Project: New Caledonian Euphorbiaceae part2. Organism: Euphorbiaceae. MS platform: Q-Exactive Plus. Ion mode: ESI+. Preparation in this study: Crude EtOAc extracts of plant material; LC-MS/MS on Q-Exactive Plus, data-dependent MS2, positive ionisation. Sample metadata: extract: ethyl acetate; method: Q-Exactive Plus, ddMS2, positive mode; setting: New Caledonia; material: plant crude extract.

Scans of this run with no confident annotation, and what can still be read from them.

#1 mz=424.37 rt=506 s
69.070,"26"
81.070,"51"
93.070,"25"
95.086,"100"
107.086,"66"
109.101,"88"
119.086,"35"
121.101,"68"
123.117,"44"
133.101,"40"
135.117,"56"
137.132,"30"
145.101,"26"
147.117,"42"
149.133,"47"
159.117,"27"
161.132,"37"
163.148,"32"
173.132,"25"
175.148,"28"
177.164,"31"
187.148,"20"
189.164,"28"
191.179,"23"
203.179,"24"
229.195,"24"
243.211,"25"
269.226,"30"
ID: By mass alone: 173.132 C13H17+, 163.148 C12H19+, 161.132 C12H17+, 159.117 C12H15+, 149.133 C11H17+, 147.117 C11H15+, 145.101 C11H13+, 137.132 C10H17+, 135.117 C10H15+, 123.117 C9H15+, 119.086 C9H11+, 109.101 C8H13+, 107.086 C8H11+, 95.086 C7H11+, 93.070 C7H9+, 81.070 C6H9+, 69.070 C5H9+. No confident formula. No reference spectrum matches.

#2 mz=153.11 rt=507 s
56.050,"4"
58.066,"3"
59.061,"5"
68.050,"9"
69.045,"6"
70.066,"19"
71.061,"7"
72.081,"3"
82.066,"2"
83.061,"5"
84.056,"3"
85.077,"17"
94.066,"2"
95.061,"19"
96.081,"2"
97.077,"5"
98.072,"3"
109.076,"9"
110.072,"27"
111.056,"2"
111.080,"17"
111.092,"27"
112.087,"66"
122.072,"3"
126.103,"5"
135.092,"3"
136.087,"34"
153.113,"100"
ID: By mass alone: 85.077 C4H9N2+, 72.081 C4H10N+, 71.061 C3H7N2+, 70.066 C4H8N+. Commonly read as 70.066 (proline immonium), though other structures fit. No confident formula. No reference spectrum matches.

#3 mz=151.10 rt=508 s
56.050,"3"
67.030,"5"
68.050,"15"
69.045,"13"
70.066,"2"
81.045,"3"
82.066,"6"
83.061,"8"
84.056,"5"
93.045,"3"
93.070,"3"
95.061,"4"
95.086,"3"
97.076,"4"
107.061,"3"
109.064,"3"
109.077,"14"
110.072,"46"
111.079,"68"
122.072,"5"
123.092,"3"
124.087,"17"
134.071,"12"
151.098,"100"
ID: By mass alone: 124.087 C6H10N3+, 122.072 C6H8N3+, 110.072 C5H8N3+, 109.077 C6H9N2+, 97.076 C5H9N2+, 95.061 C5H7N2+, 83.061 C4H7N2+, 82.066 C5H8N+, 69.045 C3H5N2+, 67.030 C3H3N2+. Commonly read as 110.072 (histidine immonium), though other structures fit. No confident formula. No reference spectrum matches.

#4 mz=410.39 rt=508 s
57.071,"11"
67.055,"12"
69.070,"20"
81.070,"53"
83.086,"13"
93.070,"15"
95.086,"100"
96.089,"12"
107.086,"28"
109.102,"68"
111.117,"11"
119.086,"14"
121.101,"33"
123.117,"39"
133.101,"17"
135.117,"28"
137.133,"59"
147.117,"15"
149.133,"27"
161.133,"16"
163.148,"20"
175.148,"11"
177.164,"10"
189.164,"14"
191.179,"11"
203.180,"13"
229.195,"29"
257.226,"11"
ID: By mass alone: 163.148 C12H19+, 161.133 C12H17+, 149.133 C11H17+, 147.117 C11H15+, 137.133 C10H17+, 135.117 C10H15+, 123.117 C9H15+, 119.086 C9H11+, 111.117 C8H15+, 109.102 C8H13+, 107.086 C8H11+, 95.086 C7H11+, 93.070 C7H9+, 83.086 C6H11+, 81.070 C6H9+, 69.070 C5H9+, 67.055 C5H7+. No confident formula. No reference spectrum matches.

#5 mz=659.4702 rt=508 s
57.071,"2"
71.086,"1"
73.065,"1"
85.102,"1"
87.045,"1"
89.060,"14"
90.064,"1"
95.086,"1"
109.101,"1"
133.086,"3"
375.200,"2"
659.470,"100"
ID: By mass alone: 89.060 C4H9O2+, 85.102 C6H13+, 71.086 C5H11+. Commonly read as 89.060 (polyethylene glycol unit), though other structures fit. No confident formula. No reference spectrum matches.

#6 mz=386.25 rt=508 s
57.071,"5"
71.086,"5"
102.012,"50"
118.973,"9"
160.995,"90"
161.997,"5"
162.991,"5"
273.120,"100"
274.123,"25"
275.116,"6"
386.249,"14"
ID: Tentative composition C19H37N4S2+. The selected precursor is its M+1 isotope peak.

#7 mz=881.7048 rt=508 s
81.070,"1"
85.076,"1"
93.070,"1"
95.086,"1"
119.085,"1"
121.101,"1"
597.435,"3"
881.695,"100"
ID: By mass alone: 119.085 C9H11+, 95.086 C7H11+, 93.070 C7H9+, 85.076 C4H9N2+, 81.070 C6H9+. No confident formula. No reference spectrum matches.

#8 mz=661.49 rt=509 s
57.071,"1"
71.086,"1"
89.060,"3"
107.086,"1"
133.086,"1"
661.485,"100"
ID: By mass alone: 107.086 C8H11+, 89.060 C4H9O2+, 57.071 C4H9+. Commonly read as 89.060 (polyethylene glycol unit), though other structures fit. No confident formula. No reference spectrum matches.

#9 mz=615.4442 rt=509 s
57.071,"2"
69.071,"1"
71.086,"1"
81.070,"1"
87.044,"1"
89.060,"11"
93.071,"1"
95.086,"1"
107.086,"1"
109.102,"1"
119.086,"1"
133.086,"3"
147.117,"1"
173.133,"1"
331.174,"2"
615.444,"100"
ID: By mass alone: 119.086 C9H11+, 109.102 C8H13+, 107.086 C8H11+, 95.086 C7H11+, 93.071 C7H9+, 89.060 C4H9O2+, 81.070 C6H9+, 71.086 C5H11+. Commonly read as 89.060 (polyethylene glycol unit), though other structures fit. No confident formula. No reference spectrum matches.

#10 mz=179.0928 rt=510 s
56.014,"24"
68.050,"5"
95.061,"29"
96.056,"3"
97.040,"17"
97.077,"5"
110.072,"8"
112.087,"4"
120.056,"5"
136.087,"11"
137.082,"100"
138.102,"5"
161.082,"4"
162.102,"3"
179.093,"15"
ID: By mass alone: 137.082 C6H9N4+, 136.087 C7H10N3+, 110.072 C5H8N3+, 97.040 C4H5N2O+, 95.061 C5H7N2+, 68.050 C4H6N+. No confident formula. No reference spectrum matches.

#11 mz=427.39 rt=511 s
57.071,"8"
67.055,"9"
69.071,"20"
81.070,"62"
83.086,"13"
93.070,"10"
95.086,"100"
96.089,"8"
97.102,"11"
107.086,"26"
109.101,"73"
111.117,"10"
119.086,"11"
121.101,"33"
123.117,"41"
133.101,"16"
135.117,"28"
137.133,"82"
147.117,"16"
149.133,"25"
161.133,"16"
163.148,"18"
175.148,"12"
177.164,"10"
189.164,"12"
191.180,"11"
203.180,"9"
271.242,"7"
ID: By mass alone: 163.148 C12H19+, 161.133 C12H17+, 149.133 C11H17+, 147.117 C11H15+, 137.133 C10H17+, 135.117 C10H15+, 123.117 C9H15+, 119.086 C9H11+, 111.117 C8H15+, 109.101 C8H13+, 107.086 C8H11+, 97.102 C7H13+, 95.086 C7H11+, 93.070 C7H9+, 83.086 C6H11+, 81.070 C6H9+, 69.071 C5H9+, 57.071 C4H9+. No confident formula. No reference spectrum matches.

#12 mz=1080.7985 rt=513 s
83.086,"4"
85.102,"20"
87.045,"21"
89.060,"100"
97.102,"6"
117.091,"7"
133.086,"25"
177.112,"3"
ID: By mass alone: 117.091 C6H13O2+, 97.102 C7H13+, 89.060 C4H9O2+, 87.045 C4H7O2+, 85.102 C6H13+. Commonly read as 89.060 (polyethylene glycol unit), though other structures fit. No confident formula. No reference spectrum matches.

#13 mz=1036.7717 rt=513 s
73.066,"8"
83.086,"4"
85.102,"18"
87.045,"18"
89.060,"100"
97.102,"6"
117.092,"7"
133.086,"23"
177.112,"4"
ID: By mass alone: 117.092 C6H13O2+, 97.102 C7H13+, 89.060 C4H9O2+, 87.045 C4H7O2+, 85.102 C6H13+. Commonly read as 89.060 (polyethylene glycol unit), though other structures fit. No confident formula. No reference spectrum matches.

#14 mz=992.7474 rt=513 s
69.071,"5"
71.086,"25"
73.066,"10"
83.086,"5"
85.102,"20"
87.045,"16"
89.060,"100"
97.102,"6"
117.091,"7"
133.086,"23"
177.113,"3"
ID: By mass alone: 117.091 C6H13O2+, 97.102 C7H13+, 89.060 C4H9O2+, 87.045 C4H7O2+, 85.102 C6H13+. Commonly read as 89.060 (polyethylene glycol unit), though other structures fit. No confident formula. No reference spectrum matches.

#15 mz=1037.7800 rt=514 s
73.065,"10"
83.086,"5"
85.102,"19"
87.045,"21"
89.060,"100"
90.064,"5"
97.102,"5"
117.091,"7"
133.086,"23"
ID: By mass alone: 117.091 C6H13O2+, 89.060 C4H9O2+, 87.045 C4H7O2+, 85.102 C6H13+. Commonly read as 89.060 (polyethylene glycol unit), though other structures fit. No confident formula. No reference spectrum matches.

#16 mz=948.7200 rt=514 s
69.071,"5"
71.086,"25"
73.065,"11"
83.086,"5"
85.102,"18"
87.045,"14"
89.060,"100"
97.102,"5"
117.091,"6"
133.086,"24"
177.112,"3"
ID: By mass alone: 117.091 C6H13O2+, 97.102 C7H13+, 89.060 C4H9O2+, 87.045 C4H7O2+, 85.102 C6H13+, 73.065 C4H9O+. Commonly read as 89.060 (polyethylene glycol unit), though other structures fit. No confident formula. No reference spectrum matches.

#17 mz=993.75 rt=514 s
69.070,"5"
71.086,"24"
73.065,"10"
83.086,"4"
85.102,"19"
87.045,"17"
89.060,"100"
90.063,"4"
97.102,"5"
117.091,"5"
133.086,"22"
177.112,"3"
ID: C50H106NO17+; most likely C50H102O17 as [M+NH4]+. No structure assigned. The selected precursor is its M+1 isotope peak.

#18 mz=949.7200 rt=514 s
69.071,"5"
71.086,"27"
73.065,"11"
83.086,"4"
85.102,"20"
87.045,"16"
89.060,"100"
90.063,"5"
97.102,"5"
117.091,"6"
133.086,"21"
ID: C48H102NO16+; most likely C48H98O16 as [M+NH4]+. No structure assigned. The selected precursor is its M+1 isotope peak.

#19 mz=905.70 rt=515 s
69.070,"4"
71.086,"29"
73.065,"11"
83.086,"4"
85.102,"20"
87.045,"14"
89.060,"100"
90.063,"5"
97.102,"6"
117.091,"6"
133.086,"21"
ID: C46H98NO15+; most likely C46H94O15 as [M+NH4]+. No structure assigned. The selected precursor is its M+1 isotope peak.
